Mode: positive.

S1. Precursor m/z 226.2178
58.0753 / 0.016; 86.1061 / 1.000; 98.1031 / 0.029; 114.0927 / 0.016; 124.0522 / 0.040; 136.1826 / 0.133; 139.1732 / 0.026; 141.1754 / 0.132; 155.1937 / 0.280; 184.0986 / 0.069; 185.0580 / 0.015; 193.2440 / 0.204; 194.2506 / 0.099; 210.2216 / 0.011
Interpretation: Tentative composition C14H28NO+. A better scan would help confirm this. Some main peaks are unassigned, so the spectrum may be mixed. Observed at 1735 s.

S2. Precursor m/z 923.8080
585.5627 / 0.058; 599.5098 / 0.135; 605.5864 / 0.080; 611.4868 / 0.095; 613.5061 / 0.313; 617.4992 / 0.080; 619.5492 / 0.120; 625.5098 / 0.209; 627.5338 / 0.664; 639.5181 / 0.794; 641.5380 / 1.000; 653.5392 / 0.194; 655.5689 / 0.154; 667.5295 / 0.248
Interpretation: Tentative composition C58H108NaO6+. This ion alone may not settle the call. Observed at 1736 s.

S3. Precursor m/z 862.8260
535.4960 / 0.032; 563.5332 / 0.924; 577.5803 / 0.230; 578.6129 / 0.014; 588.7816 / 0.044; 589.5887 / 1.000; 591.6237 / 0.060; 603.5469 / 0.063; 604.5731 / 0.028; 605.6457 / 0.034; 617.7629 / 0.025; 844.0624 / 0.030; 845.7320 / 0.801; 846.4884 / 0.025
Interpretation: Tentative composition C55H108NO5+. Some main peaks are unassigned, so the spectrum may be mixed. Observed at 1736 s.

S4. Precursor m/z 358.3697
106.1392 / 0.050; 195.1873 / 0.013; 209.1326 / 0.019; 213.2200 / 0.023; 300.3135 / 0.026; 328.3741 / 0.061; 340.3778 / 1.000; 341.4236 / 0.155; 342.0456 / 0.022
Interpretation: Tentative composition C22H48NO2+. Some main peaks are unassigned, so the spectrum may be mixed. Observed at 1738 s.

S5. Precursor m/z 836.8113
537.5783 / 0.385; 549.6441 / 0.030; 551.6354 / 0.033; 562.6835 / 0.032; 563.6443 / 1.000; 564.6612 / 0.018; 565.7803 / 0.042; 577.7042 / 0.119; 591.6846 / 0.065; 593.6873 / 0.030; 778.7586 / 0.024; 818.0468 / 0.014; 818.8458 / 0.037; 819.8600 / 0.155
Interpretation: Tentative composition C53H106NO5+. A better scan would help confirm this. Observed at 1740 s.

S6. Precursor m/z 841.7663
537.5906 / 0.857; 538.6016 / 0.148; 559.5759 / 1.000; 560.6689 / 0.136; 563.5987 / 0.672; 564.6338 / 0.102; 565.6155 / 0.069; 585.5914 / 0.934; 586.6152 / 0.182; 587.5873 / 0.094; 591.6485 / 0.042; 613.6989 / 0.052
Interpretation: Composition C53H102NaO5+; not identified further. This ion alone may not settle the call. Observed at 1740 s.

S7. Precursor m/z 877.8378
575.6589 / 0.077; 576.6091 / 0.109 C39H78NO+; 577.6785 / 0.590; 578.5525 / 1.000 C37H72NO3+; 591.6653 / 0.159; 603.5735 / 0.292 C40H75O3+; 604.5580 / 0.593 C38H72N2O3+•; 606.6261 / 0.105; 609.7538 / 0.116; 610.6234 / 0.081; 817.8536 / 0.165; 859.7202 / 0.103; 860.8702 / 0.218; 877.8270 / 0.422
Interpretation: Tentative composition C55H109N2O5+. Observed at 1741 s.

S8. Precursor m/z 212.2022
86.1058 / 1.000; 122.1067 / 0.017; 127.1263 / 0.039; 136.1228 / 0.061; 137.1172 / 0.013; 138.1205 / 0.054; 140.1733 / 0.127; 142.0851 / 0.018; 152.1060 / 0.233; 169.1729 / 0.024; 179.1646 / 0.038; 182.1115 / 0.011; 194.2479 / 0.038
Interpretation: Tentative composition C13H26NO+. A better scan would help confirm this. Some main peaks are unassigned, so the spectrum may be mixed. Observed at 1742 s.

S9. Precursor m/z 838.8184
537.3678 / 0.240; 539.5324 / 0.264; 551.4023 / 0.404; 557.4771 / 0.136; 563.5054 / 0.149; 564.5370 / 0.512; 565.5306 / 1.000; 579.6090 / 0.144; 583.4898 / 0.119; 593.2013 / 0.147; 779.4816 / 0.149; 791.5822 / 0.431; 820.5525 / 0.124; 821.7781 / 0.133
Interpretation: Tentative composition C53H106NO5+. The selected precursor is its M+2 isotope peak. Observed at 1743 s.

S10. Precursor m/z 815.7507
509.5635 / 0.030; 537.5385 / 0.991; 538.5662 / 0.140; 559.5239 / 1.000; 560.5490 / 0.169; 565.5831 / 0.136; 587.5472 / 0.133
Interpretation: Tentative composition C51H100NaO5+. This ion alone may not settle the call. Observed at 1744 s.

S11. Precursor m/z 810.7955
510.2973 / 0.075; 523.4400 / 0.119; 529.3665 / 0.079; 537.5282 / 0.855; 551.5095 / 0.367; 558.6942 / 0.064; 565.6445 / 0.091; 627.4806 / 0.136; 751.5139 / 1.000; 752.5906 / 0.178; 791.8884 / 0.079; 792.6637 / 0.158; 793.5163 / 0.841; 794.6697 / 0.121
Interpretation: Tentative composition C51H104NO5+. Some main peaks are unassigned, so the spectrum may be mixed. Observed at 1745 s.

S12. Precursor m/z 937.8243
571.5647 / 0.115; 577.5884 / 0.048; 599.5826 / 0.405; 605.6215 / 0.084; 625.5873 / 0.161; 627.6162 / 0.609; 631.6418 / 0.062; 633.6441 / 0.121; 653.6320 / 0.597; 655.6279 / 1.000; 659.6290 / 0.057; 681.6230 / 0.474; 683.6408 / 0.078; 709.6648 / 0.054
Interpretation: Composition C59H110NaO6+; not identified further. A better scan would help confirm this. Observed at 1746 s.

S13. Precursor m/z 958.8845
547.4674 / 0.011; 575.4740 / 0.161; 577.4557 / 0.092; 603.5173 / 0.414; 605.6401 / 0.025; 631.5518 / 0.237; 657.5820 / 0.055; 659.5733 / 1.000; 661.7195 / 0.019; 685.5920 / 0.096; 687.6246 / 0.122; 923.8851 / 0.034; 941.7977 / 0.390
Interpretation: Tentative composition C61H116NO6+. Some main peaks are unassigned, so the spectrum may be mixed. Observed at 1747 s.

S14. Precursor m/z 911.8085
577.5219 / 0.033 C37H69O4+; 579.5380 / 0.034 C37H71O4+; 599.5048 / 0.030 C37H68NaO4+; 601.5201 / 0.031 C37H70NaO4+; 605.5540 / 0.151 C39H73O4+; 606.5573 / 0.047; 607.5694 / 0.068 C39H75O4+; 608.5731 / 0.024; 627.5359 / 0.149 C39H72NaO4+; 628.5390 / 0.050; 629.5515 / 0.057 C39H74NaO4+; 633.5854 / 0.055 C41H77O4+; 655.5673 / 0.049 C41H76NaO4+; 911.8091 / 1.000 C57H108NaO6+ (precursor)
Interpretation: Ion C57H108NaO6+, likely [M+Na]+ of C57H108O6; structure open. Likely class: Glycerolipids. Observed at 1748 s.

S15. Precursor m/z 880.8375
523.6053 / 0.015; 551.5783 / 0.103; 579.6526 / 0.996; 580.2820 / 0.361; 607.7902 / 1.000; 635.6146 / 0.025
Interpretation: Tentative composition C55H110NO6+. Observed at 1750 s.

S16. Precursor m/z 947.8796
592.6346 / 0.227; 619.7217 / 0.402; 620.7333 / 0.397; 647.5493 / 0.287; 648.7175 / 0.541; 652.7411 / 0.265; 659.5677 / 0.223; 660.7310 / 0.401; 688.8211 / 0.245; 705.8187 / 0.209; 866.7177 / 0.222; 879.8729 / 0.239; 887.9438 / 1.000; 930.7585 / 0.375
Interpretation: Tentative composition C59H115N2O6+. This ion alone may not settle the call. Observed at 1750 s.

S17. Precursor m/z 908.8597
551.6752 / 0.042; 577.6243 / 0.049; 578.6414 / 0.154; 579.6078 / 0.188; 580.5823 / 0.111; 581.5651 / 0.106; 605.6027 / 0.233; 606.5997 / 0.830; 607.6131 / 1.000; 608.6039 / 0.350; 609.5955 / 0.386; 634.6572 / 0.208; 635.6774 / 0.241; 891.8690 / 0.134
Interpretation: Composition C57H112NO6+; not identified further. The selected precursor is its M+2 isotope peak. Observed at 1751 s.

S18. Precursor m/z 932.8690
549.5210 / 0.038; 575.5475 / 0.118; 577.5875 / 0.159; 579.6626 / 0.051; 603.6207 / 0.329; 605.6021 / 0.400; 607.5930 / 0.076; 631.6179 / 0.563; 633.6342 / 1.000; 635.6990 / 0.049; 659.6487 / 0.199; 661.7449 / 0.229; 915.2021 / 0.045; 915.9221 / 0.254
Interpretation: Tentative composition C59H114NO6+. Observed at 1753 s.

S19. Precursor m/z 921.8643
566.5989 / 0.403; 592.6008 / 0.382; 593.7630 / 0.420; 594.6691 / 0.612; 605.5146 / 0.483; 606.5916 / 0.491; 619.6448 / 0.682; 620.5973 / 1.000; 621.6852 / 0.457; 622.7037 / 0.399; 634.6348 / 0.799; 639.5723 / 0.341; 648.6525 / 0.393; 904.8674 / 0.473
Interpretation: Tentative composition C57H113N2O6+. This ion alone may not settle the call. Observed at 1754 s.

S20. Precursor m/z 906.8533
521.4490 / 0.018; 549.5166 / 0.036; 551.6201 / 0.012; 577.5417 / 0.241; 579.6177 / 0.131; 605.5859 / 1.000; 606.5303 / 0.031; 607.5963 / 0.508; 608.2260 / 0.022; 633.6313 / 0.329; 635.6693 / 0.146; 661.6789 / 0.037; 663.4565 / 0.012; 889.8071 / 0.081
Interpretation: Composition C57H112NO6+; not identified further. A better scan would help confirm this. Observed at 1756 s.

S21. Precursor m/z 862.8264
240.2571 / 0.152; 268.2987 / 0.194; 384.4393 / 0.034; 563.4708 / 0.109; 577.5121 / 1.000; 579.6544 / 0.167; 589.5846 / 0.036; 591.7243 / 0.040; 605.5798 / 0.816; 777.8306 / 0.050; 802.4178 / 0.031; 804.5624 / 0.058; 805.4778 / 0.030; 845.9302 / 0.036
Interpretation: Tentative composition C55H108NO5+. Observed at 1760 s.

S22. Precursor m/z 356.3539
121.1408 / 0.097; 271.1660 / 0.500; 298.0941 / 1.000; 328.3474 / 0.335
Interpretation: Composition C22H46NO2+; not identified further. Some main peaks are unassigned, so the spectrum may be mixed. Observed at 1761 s.

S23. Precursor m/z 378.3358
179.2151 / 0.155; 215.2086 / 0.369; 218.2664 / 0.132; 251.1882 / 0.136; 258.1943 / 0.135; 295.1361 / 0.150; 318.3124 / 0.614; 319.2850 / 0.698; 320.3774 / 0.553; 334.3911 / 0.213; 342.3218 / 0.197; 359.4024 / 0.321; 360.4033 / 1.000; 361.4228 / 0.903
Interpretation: Tentative composition C22H45NNaO2+. This ion alone may not settle the call. Some main peaks are unassigned, so the spectrum may be mixed. Observed at 1761 s.

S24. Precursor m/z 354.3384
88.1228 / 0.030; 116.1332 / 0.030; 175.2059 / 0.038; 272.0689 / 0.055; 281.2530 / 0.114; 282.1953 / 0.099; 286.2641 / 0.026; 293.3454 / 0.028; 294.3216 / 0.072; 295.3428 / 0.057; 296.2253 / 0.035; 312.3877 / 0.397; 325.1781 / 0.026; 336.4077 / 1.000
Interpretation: Tentative composition C22H44NO2+. A better scan would help confirm this. Some main peaks are unassigned, so the spectrum may be mixed. Observed at 1761 s.

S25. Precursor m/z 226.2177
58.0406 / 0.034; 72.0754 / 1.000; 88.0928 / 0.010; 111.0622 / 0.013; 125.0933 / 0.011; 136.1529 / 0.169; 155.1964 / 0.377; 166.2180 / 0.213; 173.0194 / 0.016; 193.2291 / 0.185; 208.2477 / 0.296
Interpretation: Tentative composition C14H28NO+. A better scan would help confirm this. Some main peaks are unassigned, so the spectrum may be mixed. Observed at 1763 s.

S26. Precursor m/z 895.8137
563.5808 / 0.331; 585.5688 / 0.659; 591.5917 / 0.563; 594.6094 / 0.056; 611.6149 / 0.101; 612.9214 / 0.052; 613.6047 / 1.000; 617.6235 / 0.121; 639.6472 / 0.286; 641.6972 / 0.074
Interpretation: Tentative composition C57H108NaO5+. This ion alone may not settle the call. Observed at 1764 s.

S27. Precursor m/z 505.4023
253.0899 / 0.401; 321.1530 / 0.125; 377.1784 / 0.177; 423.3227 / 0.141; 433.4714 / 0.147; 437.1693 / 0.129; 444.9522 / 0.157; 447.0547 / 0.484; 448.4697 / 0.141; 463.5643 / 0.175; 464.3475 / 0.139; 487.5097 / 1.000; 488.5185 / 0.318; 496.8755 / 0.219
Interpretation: Tentative composition C30H53N2O4+. A better scan would help confirm this. Some main peaks are unassigned, so the spectrum may be mixed. Observed at 1764 s.

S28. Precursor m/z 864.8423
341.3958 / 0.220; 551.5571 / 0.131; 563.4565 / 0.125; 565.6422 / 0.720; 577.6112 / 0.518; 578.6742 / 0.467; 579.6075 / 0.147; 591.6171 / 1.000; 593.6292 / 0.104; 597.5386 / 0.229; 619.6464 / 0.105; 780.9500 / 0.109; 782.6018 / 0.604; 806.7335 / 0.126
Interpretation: Tentative composition C55H110NO5+. Observed at 1766 s.

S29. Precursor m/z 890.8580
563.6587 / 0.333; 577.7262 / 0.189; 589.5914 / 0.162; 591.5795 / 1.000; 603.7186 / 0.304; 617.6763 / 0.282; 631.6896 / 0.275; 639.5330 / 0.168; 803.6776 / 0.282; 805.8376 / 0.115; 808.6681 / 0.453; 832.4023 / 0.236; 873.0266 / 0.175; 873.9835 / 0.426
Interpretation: Tentative composition C57H112NO5+. Observed at 1767 s.

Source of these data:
Source: Homo sapiens
Acquired on: LTQ Orbitrap Velos
Preparation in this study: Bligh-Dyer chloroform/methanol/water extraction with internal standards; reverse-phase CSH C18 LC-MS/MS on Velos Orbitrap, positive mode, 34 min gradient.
This injection: material: cells; strain: HEK293T; time: 48 h
Title: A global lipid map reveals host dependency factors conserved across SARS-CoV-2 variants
